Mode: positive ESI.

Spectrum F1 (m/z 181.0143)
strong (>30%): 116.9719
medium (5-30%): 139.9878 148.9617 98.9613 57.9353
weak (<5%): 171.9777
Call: Reads as inorganic or metal-containing ion. Confidence 0.80. Eluted at 9.2 min.

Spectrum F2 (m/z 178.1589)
strong (>30%): 178.1588 [C12H20N+ (precursor)]
medium (5-30%): 134.0961 [C9H12N+ (C3H8 lost)]
weak (<5%): 155.9744 119.0492 136.1123 [C9H14N+ (C3H6 lost)] 135.0998 162.1279 [C11H16N+ (CH4 lost)] 102.9482 154.9737 72.9560 114.9480 67.9352 81.9587 59.0778
Call: Likely formula C12H19N ([M+H]+, ion C12H20N+). Confidence 0.70. Eluted at 9.2 min.

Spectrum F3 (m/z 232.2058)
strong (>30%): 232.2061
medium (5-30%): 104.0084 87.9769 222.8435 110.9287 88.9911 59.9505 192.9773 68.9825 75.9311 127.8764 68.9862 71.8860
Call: The ion is C16H26N+. This scan alone may not settle the call. Eluted at 9.3 min.

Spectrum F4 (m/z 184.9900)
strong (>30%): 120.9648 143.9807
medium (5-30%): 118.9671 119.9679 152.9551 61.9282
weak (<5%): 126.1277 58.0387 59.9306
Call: Reads as inorganic or metal-containing ion. Confidence 0.80. Eluted at 9.4 min.

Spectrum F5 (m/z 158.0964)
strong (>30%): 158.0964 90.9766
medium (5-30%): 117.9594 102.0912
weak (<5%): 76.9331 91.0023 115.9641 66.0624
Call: Reads as inorganic or metal-containing ion. This scan alone may not settle the call. Confidence 0.78. Eluted at 9.4 min.

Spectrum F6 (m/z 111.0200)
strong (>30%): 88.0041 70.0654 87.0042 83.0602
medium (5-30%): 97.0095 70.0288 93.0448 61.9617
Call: No confident match or formula. Eluted at 9.4 min.

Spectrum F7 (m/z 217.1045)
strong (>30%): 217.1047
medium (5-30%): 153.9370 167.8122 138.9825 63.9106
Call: Reads as inorganic or metal-containing ion. This scan alone may not settle the call. Confidence 0.78. Eluted at 9.4 min.

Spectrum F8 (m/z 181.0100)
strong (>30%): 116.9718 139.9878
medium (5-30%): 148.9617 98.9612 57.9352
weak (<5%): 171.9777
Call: Reads as inorganic or metal-containing ion. Confidence 0.80. Eluted at 9.4 min.

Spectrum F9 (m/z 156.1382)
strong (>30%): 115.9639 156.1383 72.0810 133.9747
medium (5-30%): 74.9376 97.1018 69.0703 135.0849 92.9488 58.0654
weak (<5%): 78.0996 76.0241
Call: Likely formula C9H17NO ([M+H]+, ion C9H18NO+). Eluted at 9.4 min.

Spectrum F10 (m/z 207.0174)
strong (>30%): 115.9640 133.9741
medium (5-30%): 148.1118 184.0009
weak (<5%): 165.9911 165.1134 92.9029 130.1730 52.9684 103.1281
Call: Reads as inorganic or metal-containing ion. Confidence 0.80. Eluted at 9.5 min.

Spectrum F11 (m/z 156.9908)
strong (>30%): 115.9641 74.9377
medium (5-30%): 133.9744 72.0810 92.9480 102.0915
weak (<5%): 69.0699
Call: Reads as inorganic or metal-containing ion. Confidence 0.80. Eluted at 9.5 min.

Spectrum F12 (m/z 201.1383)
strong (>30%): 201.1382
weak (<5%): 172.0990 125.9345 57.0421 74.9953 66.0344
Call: Likely formula C13H16N2 ([M+H]+, ion C13H17N2+). Eluted at 9.6 min.

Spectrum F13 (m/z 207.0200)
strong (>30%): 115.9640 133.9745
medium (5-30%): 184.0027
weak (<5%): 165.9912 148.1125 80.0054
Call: Reads as inorganic or metal-containing ion. This scan alone may not settle the call. Confidence 0.78. Eluted at 9.6 min.

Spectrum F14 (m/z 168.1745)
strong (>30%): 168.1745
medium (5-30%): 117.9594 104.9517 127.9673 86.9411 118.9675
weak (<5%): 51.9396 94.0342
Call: Reads as inorganic or metal-containing ion. Confidence 0.80. Eluted at 9.7 min.

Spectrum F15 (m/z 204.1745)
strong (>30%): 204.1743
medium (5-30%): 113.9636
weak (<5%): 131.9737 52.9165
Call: Tentative composition C14H22N+. This scan alone may not settle the call. Eluted at 9.7 min.

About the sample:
Source: Rattus
Acquired on: Q Exactive
Preparation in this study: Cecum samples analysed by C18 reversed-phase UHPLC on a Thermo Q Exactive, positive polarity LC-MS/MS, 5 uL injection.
Material: cecum
Method: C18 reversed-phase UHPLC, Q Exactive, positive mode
Title: SEED - Rat Cecum
Keywords: SEED, CMI, rat, cecum
